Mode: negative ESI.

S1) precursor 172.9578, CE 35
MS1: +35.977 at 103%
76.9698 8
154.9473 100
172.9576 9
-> Likely inorganic or metal-containing ion. Confidence 0.80. Elutes at 6.2 min.

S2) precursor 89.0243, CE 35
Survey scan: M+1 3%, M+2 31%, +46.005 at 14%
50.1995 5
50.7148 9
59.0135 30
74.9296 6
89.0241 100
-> Likely formula C3H6O3 ([M-H]-, ion C3H5O3-). This scan alone may not settle the call. Confidence 0.88. Elutes at 4.9 min.
Chance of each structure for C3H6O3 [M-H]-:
  Dihydroxyacetone, O=C(CO)CO, p=32%
  3-hydroxypropionic acid, O=C(O)CCO, p=8%
  2-methyloxirane-2,3-diol, CC1(O)OC1O, p=5%
  something else, p=55%
Peak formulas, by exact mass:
  89.0241 C3H5O3- (precursor)
  59.0135 C2H3O2- loss of CH2O

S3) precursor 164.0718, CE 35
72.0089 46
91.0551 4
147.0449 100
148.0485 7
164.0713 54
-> Mass differences fit NH3 to 147.0449. By mass alone: 72.0089 C2H2NO2-. Formula: undetermined. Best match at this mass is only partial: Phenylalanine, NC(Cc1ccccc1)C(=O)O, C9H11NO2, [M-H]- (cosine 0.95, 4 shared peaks). Elutes at 6.1 min.

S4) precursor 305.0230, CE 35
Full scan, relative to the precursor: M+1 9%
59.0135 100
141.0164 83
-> Reads as salt cluster ion (C8H12O8Na3-). Confidence 0.97. Elutes at 7.6 min.

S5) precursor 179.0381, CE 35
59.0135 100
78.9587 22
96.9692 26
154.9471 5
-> By mass alone: 59.0135 C2H3O2-. Tentative formulas, best first: C6H11O4S- (39% of fragment height). The first would be C6H12O4S as [M-H]-. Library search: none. The spectrum may be mixed. Elutes at 8.3 min.

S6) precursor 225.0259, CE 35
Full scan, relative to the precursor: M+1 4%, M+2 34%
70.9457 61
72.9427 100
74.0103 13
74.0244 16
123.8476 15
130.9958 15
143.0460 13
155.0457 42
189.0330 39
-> Likely inorganic or metal-containing ion. This scan alone may not settle the call. Confidence 0.78. Elutes at 5.7 min.

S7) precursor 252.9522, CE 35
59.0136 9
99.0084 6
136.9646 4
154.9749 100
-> Likely inorganic or metal-containing ion. Confidence 0.80. Elutes at 6.6 min.

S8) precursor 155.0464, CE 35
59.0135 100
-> Tentative composition C6H7N2O3-. Another ion of the same compound would help confirm this. Confidence 0.81. The spectrum may be mixed. Elutes at 5.8 min.
Peak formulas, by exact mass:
  59.0135 C2H3O2- loss of C4H4N2O

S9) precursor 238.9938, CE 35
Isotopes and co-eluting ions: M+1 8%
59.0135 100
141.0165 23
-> Reads as salt cluster ion (C4H9O8PNa-). Confidence 0.97. Elutes at 6.6 min.

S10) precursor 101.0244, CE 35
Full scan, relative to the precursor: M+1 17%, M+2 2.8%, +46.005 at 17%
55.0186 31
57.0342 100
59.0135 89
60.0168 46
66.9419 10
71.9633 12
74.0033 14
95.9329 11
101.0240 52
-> Mass differences fit C2H2O to 59.0135, CO2 to 57.0342, CH2O2 to 55.0186. By mass alone: 59.0135 C2H3O2-, 57.0342 C3H5O-, 55.0186 C3H3O-. Formula: undetermined. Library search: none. Elutes at 6.5 min.

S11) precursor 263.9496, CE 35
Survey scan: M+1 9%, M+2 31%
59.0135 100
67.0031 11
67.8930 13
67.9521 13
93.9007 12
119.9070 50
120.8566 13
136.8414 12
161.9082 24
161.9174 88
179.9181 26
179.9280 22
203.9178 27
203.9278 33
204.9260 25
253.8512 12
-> Likely inorganic or metal-containing ion. Confidence 0.80. Elutes at 6.0 min.

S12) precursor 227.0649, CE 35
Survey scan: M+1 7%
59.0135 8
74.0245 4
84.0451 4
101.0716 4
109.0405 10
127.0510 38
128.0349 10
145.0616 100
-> By mass alone: 145.0616 C5H9N2O3-, 128.0349 C5H6NO3-, 127.0510 C5H7N2O2-, 59.0135 C2H3O2-. Formula: undetermined. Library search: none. Elutes at 8.2 min.

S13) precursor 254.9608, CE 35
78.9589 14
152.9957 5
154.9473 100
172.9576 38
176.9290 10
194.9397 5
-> Likely inorganic or metal-containing ion. Confidence 0.80. The spectrum may be mixed. Elutes at 8.1 min.

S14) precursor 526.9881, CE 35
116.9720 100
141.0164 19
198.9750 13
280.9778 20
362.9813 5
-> Likely inorganic or metal-containing ion. Confidence 0.80. Elutes at 7.0 min.

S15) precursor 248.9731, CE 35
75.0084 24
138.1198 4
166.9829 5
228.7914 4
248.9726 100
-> Tentative composition C9H7Cl2O4-. This scan alone may not settle the call. Confidence 0.69. Elutes at 7.7 min.
Peak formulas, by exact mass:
  248.9726 C9H7Cl2O4- (precursor)
  75.0084 C2H3O3-

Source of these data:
Organism: Homo sapiens
Mass spectrometer: Thermo Orbitrap Fusion Lumos Tribrid
Preparation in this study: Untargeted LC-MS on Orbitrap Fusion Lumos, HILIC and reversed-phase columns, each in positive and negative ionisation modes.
Method: HILIC negative mode
Material: pre-infusion CD19 CAR-T cells
Clinical group: leukemia
Sample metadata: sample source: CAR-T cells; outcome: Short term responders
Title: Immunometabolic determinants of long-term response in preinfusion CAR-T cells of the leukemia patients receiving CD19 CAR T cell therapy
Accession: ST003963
